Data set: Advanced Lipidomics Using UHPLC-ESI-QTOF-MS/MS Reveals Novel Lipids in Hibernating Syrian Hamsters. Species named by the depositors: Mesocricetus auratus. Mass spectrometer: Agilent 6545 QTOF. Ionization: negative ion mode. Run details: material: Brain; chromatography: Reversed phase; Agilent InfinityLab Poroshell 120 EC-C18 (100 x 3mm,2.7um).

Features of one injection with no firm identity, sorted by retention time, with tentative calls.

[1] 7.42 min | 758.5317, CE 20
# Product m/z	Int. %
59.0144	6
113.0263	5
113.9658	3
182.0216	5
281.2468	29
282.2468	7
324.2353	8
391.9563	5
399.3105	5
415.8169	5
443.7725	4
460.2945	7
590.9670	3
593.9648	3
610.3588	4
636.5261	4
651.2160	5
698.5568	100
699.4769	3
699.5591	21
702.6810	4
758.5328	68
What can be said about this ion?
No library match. Formula candidates: C41H77NO9P-, score 0.45. The spectrum may be mixed.

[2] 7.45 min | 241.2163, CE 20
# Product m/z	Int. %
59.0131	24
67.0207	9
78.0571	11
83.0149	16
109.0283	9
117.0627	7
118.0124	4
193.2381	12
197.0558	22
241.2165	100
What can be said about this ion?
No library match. No confident formula.

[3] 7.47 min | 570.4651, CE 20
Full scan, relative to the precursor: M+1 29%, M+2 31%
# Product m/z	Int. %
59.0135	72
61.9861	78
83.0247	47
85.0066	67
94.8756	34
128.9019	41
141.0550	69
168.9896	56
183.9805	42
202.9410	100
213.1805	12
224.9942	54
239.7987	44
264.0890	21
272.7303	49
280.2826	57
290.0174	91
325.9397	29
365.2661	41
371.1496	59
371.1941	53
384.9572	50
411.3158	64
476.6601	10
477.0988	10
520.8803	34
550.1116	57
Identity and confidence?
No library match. No confident formula.

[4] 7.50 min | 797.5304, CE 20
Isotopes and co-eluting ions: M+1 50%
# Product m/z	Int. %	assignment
67.0559	8	C5H7-
85.0057	5	H6O3P-
113.0745	6
121.1051	5
157.0919	1
220.0740	2
259.2379	10
260.1781	1
283.2631	2	C18H35O2-
303.1823	3	C15H27O6-
303.2358	17	C20H31O2-
343.9614	1
346.0134	1
352.4102	3
353.6962	2
410.0125	2
417.9170	3
452.4305	1
493.4793	4	C36H61-
528.9561	1
530.4838	1
534.9514	1
570.3601	5
589.5740	4	C43H73-
692.7444	3
780.4374	3
786.4971	5
797.5323	100	C44H78O10P- precursor
Which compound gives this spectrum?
Tentative composition C44H78O10P-. Class: Glycerophospholipids. Confidence 0.57.

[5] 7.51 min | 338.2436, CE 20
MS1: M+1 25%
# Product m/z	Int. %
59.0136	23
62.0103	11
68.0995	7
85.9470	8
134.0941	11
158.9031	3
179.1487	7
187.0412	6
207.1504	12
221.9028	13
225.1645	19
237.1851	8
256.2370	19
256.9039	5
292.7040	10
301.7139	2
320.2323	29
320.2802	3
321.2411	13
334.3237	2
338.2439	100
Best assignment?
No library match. Formula candidates: C18H32N3O3-, score 0.88. Top candidate: [M-H]- of C18H33N3O3. Under C18H32N3O3-: assigned ions: 320.2323 C18H30N3O2-, 256.2370 C14H30N3O-, 237.1851 C15H25O2-, 225.1645 C17H21-, 207.1504 C12H19N2O-, 134.0941 C4H12N3O2-, 59.0136 C2H3O2-. Losses from the precursor: H2O to 320.2323.

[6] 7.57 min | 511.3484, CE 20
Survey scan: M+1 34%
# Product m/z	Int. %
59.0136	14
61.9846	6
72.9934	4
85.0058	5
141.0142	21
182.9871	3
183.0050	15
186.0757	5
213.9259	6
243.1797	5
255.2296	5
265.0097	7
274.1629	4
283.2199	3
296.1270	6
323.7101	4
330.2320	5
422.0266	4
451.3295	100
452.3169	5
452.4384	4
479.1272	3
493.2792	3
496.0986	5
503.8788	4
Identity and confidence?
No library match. No confident formula. Losses from the precursor: C2H4O2 to 451.3295.

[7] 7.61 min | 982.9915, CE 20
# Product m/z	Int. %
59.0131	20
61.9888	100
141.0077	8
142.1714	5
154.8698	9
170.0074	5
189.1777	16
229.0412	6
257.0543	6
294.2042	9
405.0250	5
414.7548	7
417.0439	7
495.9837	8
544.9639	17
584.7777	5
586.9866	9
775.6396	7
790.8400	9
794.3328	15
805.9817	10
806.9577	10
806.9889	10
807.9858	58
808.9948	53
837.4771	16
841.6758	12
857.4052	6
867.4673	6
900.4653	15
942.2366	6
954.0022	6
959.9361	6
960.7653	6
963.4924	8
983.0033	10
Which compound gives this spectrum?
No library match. No confident formula. Losses from the precursor: C6H8O6 to 806.9577.

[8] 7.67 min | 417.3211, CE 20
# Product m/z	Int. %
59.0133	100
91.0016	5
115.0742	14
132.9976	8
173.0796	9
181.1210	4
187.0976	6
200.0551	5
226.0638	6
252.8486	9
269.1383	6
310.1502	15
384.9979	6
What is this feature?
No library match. Formula candidates: C23H45O6-, score 0.53. Under C23H45O6-: main product ions: 187.0976 C9H15O4-, 173.0796 C8H13O4-, 91.0016 C2H3O4-, 59.0133 C2H3O2-.

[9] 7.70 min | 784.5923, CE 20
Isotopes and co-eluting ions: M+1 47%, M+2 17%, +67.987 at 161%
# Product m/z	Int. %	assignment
89.0239	11	C3H5O3-
174.7845	5
179.0582	6
186.2402	4
240.2507	4
245.2861	3
281.2510	11	C18H33O2-
298.1562	5
307.7924	7
309.8136	4
436.7149	3
475.4978	6
487.9908	8
500.1067	6
615.8572	4
643.0041	6
694.3957	3
702.6237	4
703.3609	6
724.5728	100	C42H78NO8- loss of C2H4O2
725.5773	18
725.9370	4
729.7318	6
767.9815	7
Identity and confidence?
Tentatively the lipid HexCer 36:2;O2 (C42H79NO8, [M+CH3COO]-). Confidence 0.57.

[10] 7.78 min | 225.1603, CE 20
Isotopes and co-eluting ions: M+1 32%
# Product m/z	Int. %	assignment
50.9410	7
72.0436	6	C3H6NO-
81.0327	7	C5H5O-
82.0018	8
83.0500	100	C5H7O-
84.0473	11	C4H6NO-
100.9655	23
130.0872	7	C6H12NO2- loss of C6H9N
160.0141	3
194.0844	6
194.9907	8
207.1467	14
208.9702	3
225.1609	18	C12H21N2O2- precursor
Annotation?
Tentative composition C12H21N2O2-. This spectrum alone may not be enough to confirm it. Confidence 0.54.
Possible structures for C12H22N2O2 [M-H]- (probability): 1,8-diazacyclotetradecane-2,7-dione, O=C1CCCCC(=O)NCCCCCCN1: 0.13; N'-hex-5-enylhexanediamide, C=CCCCCNC(=O)CCCCC(N)=O: 0.03; not listed: 0.84

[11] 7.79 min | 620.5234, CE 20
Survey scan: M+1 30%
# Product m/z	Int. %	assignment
59.0137	36	C2H3O2-
85.0089	8
86.8838	5
89.0230	13	C3H5O3-
168.9678	11
257.8293	4
291.1959	6	C18H27O3-
306.2790	22	C20H36NO-
330.9587	4
366.7083	6
416.9445	5
438.2412	4
519.1157	7
531.4528	4	C38H59O- loss of H11NO4
548.9316	5
550.6491	5
560.5029	100	C36H66NO3- loss of C2H4O2
561.2926	4
561.3671	3
561.5057	18
562.5541	4
569.5287	8
What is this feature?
Tentative composition C38H70NO5-. Confidence 0.74.

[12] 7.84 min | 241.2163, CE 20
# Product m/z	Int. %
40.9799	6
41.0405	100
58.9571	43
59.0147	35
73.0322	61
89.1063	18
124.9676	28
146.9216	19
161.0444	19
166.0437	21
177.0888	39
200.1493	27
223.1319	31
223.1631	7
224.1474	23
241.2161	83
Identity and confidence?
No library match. No confident formula.

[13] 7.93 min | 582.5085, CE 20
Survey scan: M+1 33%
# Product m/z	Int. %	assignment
48.0756	8
50.0380	10
51.0650	4
59.0141	45	C2H3O2-
61.9876	24
120.1016	15	C5H14NO2-
130.9432	9
152.1906	11
182.1377	6
202.0409	6
246.9271	12
267.2319	14	C17H31O2-
276.9378	16
282.9477	7
284.0270	12
285.9600	21
288.2440	6
323.0039	7
338.7100	7
361.0049	16
366.0567	5
373.2253	14
478.8608	7
482.4640	5
492.4767	10	C32H62NO2- loss of C3H6O3
500.8560	7
513.3845	13
517.6527	11
521.3585	5
522.3677	12
522.4898	100	C33H64NO3- loss of C2H4O2
522.9238	3
523.3689	11
523.4965	6
562.2483	9
568.4791	18
What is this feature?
Tentative composition C35H68NO5-. Confidence 0.57.

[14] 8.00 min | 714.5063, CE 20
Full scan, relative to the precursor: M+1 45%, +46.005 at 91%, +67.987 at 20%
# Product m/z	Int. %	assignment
59.0139	12	C2H3O2-
151.0186	6
189.7753	7
194.2103	3
198.2038	3
201.1281	14	C14H17O-
253.2153	35	C16H29O2-
254.2193	12
269.9939	7
281.2492	49	C18H33O2-
298.3253	5
313.0516	19
313.0732	2
334.8581	3
353.0500	5
386.9504	8
419.4602	9	C30H59-
421.2479	6
456.1488	5
472.9626	5
478.2906	15	C23H45NO7P-
506.8855	7
506.9659	8
550.1275	5
551.2181	2
581.9545	10
617.2810	7
627.7023	6
671.4658	9	C37H68O8P- loss of C2H5N
682.4510	6
683.4136	5
699.7527	4
710.7346	5
714.5046	100	C39H73NO8P- precursor
What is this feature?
Likely the lipid PE 34:2 (C39H74NO8P, [M-H]-). Confidence 0.74.

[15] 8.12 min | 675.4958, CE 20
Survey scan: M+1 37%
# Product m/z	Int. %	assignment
131.0094	3
223.0179	6
255.2326	100	C16H31O2-
316.2700	7
347.0096	20
360.0975	4
429.0058	9
437.2673	9	C21H42O7P-
492.9781	3
615.3660	3
675.4939	42	C37H72O8P- precursor
Best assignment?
Tentatively the lipid PA 34:0 (C37H73O8P, [M-H]-). Confidence 0.57.

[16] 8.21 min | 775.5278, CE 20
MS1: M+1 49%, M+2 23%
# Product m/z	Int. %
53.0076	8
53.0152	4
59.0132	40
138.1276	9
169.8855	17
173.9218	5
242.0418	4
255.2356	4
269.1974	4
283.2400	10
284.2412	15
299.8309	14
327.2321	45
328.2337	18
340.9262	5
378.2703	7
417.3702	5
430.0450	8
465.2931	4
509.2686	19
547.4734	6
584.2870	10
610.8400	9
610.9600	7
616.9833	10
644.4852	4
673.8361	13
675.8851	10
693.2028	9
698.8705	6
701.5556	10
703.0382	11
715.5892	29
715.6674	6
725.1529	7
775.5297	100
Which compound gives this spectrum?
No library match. No confident formula.
